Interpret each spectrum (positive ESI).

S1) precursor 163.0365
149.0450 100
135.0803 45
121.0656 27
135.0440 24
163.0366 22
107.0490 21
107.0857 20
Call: Reads as siloxane background ion. It comes off at 28 s.

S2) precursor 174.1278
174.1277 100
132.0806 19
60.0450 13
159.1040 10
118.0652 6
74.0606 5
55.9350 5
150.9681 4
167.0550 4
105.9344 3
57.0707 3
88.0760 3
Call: [M+H]+ of C12H15N; best candidate, uncertain: 2,2,4-Trimethyl-1,2-dihydroquinoline, CC1=CC(C)(C)Nc2ccccc21. It comes off at 29 s.
Possible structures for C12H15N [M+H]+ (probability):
- 2,2,4-Trimethyl-1,2-dihydroquinoline, CC1=CC(C)(C)Nc2ccccc21 (0.56)
- none of these (0.44)
Fragment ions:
- m/z 57.0707 C4H9+
- m/z 118.0652 C8H8N+ (loss of C4H8)
- m/z 132.0806 C9H10N+ (loss of C3H6)
- m/z 159.1040 C11H13N+•
- m/z 174.1277 C12H16N+ (precursor)

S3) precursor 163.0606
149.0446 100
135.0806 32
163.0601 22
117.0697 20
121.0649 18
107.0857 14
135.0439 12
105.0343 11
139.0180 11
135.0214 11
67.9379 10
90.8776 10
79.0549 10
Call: Reads as siloxane background ion. It comes off at 26 s.

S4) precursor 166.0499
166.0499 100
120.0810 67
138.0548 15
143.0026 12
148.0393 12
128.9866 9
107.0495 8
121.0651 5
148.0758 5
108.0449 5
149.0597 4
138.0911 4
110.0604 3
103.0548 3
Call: Likely formula C8H7NO3 ([M+H]+, ion C8H8NO3+). It comes off at 27 s.

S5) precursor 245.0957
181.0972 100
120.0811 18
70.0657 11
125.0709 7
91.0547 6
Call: [M+H]+ of C10H16N2O3S; a weak lead is Cyclo(L-Pro-OMet), C[S+]([O-])CCC1NC(=O)C2CCCN2C1=O or something close to it. It comes off at 30 s.
Possible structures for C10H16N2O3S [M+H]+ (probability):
- Cyclo(L-Pro-OMet), C[S+]([O-])CCC1NC(=O)C2CCCN2C1=O (0.54)
- none of these (0.46)
Fragment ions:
- m/z 70.0657 C4H8N+
- m/z 91.0547 C7H7+
- m/z 120.0811 C8H10N+
- m/z 125.0709 C6H9N2O+
- m/z 181.0972 C9H13N2O2+ (loss of CH4OS)

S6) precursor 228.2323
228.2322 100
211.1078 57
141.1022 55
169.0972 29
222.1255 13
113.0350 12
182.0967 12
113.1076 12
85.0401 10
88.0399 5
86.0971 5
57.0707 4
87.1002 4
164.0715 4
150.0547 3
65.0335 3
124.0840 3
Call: Tentative composition C14H30NO+. A better scan would help confirm this. Much of the strong signal is not assigned to this ion. It comes off at 33 s.

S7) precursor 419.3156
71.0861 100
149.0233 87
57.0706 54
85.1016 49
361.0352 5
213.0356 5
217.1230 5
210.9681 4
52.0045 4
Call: Likely formula C26H42O4 ([M+H]+, ion C26H43O4+). It comes off at 30 s.
Possible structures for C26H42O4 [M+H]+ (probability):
- Diisononyl phthalate, CC(C)CCCCCCOC(=O)c1ccccc1C(=O)OCCCCCCC(C)C (0.30)
- Bis(3,5,5-trimethylhexyl) phthalate, CC(CCOC(=O)c1ccccc1C(=O)OCCC(C)CC(C)(C)C)CC(C)(C)C (0.05)
- bis(2,4-dimethylheptyl) benzene-1,2-dicarboxylate, CCCC(C)CC(C)COC(=O)c1ccccc1C(=O)OCC(C)CC(C)CCC (0.03)
- none of these (0.62)
Fragment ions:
- m/z 57.0706 C4H9+
- m/z 71.0861 C5H11+
- m/z 85.1016 C6H13+
- m/z 149.0233 C8H5O3+
- m/z 217.1230 C14H17O2+

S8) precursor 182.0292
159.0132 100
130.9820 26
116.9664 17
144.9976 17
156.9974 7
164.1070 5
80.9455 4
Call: Reads as inorganic or metal-containing ion. A better scan would help confirm this. It comes off at 28 s.

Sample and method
Organisms in the study include: Botrytis cinerea, Bacillus subtilis
Mass spectrometer: Q Exactive HF
Preparation in this study: Cell pellets extracted with 80% methanol; supernatants extracted with ethyl acetate; dried. UHPLC C18 (Kinetex 50x1 mm), 5 min water/acetonitrile formic acid gradient, Q Exactive HF, positive HESI, DDA.
Method: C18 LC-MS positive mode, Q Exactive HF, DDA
Data set: Botrytis-Bacillus - Interaction
